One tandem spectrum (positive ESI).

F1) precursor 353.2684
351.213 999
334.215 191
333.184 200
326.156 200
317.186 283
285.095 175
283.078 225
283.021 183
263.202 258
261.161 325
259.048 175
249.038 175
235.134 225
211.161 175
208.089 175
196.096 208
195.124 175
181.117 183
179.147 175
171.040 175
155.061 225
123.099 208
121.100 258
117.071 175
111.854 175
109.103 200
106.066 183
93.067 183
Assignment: Tentative composition C21H37O4+. This spectrum alone may not be enough to confirm it. It comes off at 246 s.

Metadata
Source: Homo sapiens
MS platform: maXis
Material: skin swab
Data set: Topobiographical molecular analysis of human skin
